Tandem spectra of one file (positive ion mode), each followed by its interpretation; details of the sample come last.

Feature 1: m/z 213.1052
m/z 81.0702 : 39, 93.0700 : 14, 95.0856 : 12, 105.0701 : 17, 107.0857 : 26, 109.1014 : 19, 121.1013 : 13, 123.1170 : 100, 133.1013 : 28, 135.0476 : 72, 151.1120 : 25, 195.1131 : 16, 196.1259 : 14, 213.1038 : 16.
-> Low-mass fragments fit 151.1120 C10H15O+, 133.1013 C10H13+, 123.1170 C9H15+, 121.1013 C9H13+, 109.1014 C8H13+, 107.0857 C8H11+, 105.0701 C8H9+, 95.0856 C7H11+, 93.0700 C7H9+, 81.0702 C6H9+. No formula scored well. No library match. Elutes at 0.7 min.

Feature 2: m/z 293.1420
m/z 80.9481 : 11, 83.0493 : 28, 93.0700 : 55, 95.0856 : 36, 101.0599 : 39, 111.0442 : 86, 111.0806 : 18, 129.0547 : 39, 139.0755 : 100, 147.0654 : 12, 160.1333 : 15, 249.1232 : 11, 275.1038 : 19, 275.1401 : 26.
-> Low-mass fragments fit 147.0654 C6H11O4+, 129.0547 C6H9O3+, 111.0806 C7H11O+, 101.0599 C5H9O2+, 95.0856 C7H11+, 93.0700 C7H9+, 83.0493 C5H7O+. No formula scored well. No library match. Elutes at 0.7 min.

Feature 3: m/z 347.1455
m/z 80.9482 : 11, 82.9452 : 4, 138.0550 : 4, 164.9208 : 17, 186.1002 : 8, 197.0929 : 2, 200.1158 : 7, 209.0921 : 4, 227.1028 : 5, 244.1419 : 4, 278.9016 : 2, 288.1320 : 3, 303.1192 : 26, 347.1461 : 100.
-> [M+H]+ of C14H22N2O8; best candidate, uncertain: Porphyra-334, COC1=C(NC(C(=O)O)C(C)O)CC(O)(CO)CC1=NCC(=O)O. Class: Carboxylic acids and derivatives. Elutes at 0.7 min.
Chance of each structure for C14H22N2O8 [M+H]+: Porphyra-334, COC1=C(NC(C(=O)O)C(C)O)CC(O)(CO)CC1=NCC(=O)O, p=68%; something else, p=32%
Assigned peaks: 138.0550 = C7H8NO2+; 197.0929 = C9H13N2O3+; 209.0921 = C10H13N2O3+; 227.1028 = C10H15N2O4+; 303.1192 = C12H19N2O7+; 347.1461 = C14H23N2O8+ (precursor)

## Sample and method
Source given for the study: Ocean Environmental Samples
MS platform: Q Exactive
Method: Q Exactive
Dataset: 220420 EcoHABMBARI0421 EnvMetabOrbi
